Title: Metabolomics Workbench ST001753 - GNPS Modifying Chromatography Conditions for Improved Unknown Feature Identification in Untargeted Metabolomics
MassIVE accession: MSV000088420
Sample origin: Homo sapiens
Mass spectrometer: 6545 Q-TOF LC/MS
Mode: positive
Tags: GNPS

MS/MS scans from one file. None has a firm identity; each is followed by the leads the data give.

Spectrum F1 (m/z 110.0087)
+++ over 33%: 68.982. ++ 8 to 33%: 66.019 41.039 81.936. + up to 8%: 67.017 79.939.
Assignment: Reads as inorganic or metal-containing ion.

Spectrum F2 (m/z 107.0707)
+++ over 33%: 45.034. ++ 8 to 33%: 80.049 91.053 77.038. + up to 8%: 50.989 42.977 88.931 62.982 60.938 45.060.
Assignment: Likely Diethylene glycol, OCCOCCO (C4H10O3, [M+H]+). Class: Organooxygen compounds.
Ranked candidates for C4H10O3 [M+H]+: Diethylene glycol, OCCOCCO 77%; other 23%
Assigned peaks: 45.034 C2H5O+ (C2H6O2 lost)

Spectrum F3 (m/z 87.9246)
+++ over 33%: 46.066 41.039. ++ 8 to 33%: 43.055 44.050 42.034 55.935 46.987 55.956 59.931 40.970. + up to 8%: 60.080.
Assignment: No formula scored well. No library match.

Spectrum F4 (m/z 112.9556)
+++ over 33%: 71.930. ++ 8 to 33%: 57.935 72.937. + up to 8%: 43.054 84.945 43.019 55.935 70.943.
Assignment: Reads as inorganic or metal-containing ion.

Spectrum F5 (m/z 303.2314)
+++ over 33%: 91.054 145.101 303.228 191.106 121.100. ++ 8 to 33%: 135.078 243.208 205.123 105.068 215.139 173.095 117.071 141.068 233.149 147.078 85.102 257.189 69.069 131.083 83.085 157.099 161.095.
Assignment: Precursor loses C2H6O to 257.189. Ranked ion formulas (unconfirmed): C20H31O2+ 0.67. Assuming C20H31O2+: assigned ions: 257.189 C18H25O+, 205.123 C13H17O2+, 191.106 C12H15O2+, 173.095 C12H13O+, 161.095 C11H13O+, 145.101 C11H13+, 91.054 C7H7+, 83.085 C6H11+, 69.069 C5H9+. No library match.

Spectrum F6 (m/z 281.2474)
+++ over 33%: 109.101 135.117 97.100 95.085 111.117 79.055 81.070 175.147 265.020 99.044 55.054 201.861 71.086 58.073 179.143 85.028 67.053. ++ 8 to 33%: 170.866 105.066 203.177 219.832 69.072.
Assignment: Likely formula C18H32O2 ([M+H]+, ion C18H33O2+).
Assigned peaks: 55.054 C4H7+; 71.086 C5H11+; 79.055 C6H7+; 81.070 C6H9+; 85.028 C4H5O2+ (C14H28 lost); 95.085 C7H11+ (C11H22O2 lost); 97.100 C7H13+ (C11H20O2 lost); 99.044 C5H7O2+ (C13H26 lost); 109.101 C8H13+ (C10H20O2 lost); 111.117 C8H15+ (C10H18O2 lost); 135.117 C10H15+ (C8H18O2 lost); 179.143 C12H19O+ (C6H14O lost)

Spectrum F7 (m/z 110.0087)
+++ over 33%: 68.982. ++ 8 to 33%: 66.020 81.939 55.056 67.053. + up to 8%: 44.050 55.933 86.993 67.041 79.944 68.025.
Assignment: Reads as inorganic or metal-containing ion.

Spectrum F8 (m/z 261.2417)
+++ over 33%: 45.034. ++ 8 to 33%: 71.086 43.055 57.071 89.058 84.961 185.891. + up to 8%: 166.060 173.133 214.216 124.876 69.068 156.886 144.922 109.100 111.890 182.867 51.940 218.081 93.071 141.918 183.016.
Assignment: Ion formula probably C15H33O3+. This spectrum alone may not be enough to confirm it.
Ranked candidates for C15H32O3 [M+H]+: 1-[2-(2-methoxyethoxy)ethoxy]decane, CCCCCCCCCCOCCOCCOC 28%; other 72%
Assigned peaks: 43.055 C3H7+; 45.034 C2H5O+; 57.071 C4H9+; 71.086 C5H11+ (C10H22O3 lost); 109.100 C8H13+ (C7H20O3 lost)

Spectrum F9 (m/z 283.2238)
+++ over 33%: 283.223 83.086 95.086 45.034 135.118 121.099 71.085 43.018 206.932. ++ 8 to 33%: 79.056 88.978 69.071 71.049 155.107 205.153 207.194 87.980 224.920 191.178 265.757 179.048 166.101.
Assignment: Fragments with one fitting formula: 83.086 C6H11+, 71.085 C5H11+, 71.049 C4H7O+, 69.071 C5H9+, 43.018 C2H3O+. No formula scored well. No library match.

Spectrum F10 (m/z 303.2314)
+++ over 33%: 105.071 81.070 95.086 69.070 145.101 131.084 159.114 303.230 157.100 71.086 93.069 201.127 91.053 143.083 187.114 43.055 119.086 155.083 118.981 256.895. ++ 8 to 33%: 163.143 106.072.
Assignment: The ion is C20H31O2+.
Assigned peaks: 69.070 C5H9+; 71.086 C5H11+; 81.070 C6H9+; 91.053 C7H7+; 93.069 C7H9+; 95.086 C7H11+; 119.086 C9H11+ (C11H20O2 lost); 131.084 C10H11+ (C10H20O2 lost); 145.101 C11H13+ (C9H18O2 lost); 157.100 C12H13+ (C8H18O2 lost); 201.127 C14H17O+ (C6H14O lost); 303.230 C20H31O2+ precursor

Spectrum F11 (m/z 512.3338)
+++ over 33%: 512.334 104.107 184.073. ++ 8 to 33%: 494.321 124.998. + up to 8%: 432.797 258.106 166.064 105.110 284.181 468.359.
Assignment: Precursor loses H2O to 494.321. Fragments with one fitting formula: 104.107 C5H14NO+. Commonly read as 104.107 (choline), though other structures fit. Ranked ion formulas (unconfirmed): C26H46N3O7+ 0.14. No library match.

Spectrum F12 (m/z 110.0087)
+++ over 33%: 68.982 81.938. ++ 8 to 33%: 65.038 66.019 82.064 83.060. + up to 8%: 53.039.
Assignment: Reads as inorganic or metal-containing ion.

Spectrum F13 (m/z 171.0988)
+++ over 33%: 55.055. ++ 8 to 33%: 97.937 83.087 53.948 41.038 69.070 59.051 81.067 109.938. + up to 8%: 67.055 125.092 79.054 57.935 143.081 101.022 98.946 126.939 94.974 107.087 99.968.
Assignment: No formula scored well. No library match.

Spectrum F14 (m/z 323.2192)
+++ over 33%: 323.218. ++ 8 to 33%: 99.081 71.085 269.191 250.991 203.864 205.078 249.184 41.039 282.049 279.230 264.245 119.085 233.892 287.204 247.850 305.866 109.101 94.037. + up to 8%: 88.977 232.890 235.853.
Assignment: Precursor loses CO2 to 279.230. Fragments with one fitting formula: 119.085 C9H11+, 109.101 C8H13+, 99.081 C6H11O+, 71.085 C5H11+, 41.039 C3H5+. No formula scored well. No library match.

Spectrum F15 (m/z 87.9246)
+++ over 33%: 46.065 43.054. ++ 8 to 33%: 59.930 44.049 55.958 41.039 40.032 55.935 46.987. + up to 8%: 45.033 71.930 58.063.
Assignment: Precursor loses CO to 59.930. No formula scored well. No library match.

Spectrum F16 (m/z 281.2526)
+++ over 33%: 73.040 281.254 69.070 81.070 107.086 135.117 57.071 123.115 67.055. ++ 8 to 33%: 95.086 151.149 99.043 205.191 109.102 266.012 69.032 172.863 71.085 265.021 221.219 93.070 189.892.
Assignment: Fragments with one fitting formula: 81.070 C6H9+, 73.040 C2H5N2O+, 71.085 C5H11+, 69.070 C5H9+, 57.071 C4H9+. No formula scored well. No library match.

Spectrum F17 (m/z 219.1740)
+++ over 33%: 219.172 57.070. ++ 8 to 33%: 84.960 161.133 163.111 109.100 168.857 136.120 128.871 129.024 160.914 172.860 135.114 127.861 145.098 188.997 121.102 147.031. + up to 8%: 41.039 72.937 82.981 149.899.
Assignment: Precursor loses C4H8 to 163.111. Fragments with one fitting formula: 121.102 C9H13+, 109.100 C8H13+, 57.070 C4H9+, 41.039 C3H5+. No formula scored well. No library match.

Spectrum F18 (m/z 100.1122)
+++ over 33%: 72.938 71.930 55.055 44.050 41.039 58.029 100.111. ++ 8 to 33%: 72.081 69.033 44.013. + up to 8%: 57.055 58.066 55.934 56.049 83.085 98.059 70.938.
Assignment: Likely formula C6H13N ([M+H]+, ion C6H14N+).

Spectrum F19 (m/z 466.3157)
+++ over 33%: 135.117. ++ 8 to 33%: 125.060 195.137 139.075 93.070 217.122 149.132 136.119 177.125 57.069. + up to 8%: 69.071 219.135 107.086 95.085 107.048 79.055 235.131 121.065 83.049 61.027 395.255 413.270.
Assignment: Likely formula C26H40O6 ([M+NH4]+, ion C26H44NO6+).
Assigned peaks: 57.069 C4H9+; 69.071 C5H9+; 79.055 C6H7+; 93.070 C7H9+; 95.085 C7H11+; 107.048 C7H7O+; 107.086 C8H11+; 125.060 C7H9O2+; 135.117 C10H15+; 139.075 C8H11O2+; 149.132 C11H17+; 195.137 C12H19O2+; 217.122 C14H17O2+

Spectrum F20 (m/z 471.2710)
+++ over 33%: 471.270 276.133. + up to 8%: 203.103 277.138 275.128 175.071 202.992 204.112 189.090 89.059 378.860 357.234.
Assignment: Ion formula probably C26H40NaO6+.
Assigned peaks: 189.090 C12H13O2+; 203.103 C11H16NaO2+; 275.128 C16H19O4+ (C10H21NaO2 lost); 471.270 C26H40NaO6+ precursor

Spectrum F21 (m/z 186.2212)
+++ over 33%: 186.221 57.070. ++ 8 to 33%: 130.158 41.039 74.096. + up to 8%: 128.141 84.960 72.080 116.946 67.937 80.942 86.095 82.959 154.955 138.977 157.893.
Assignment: Ion formula probably C12H28N+. This spectrum alone may not be enough to confirm it.
Assigned peaks: 41.039 C3H5+ (C9H23N lost); 57.070 C4H9+ (C8H19N lost); 74.096 C4H12N+ (C8H16 lost); 130.158 C8H20N+ (C4H8 lost); 186.221 C12H28N+ precursor

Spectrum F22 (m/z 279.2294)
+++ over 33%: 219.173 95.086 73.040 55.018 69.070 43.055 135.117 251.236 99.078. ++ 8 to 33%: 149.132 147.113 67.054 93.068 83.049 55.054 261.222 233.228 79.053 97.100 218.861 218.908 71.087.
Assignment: Fragments with one fitting formula: 149.132 C11H17+, 97.100 C7H13+, 79.053 C6H7+, 73.040 C2H5N2O+, 69.070 C5H9+, 67.054 C5H7+, 55.054 C4H7+, 55.018 C3H3O+, 43.055 C3H7+. No formula scored well. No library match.
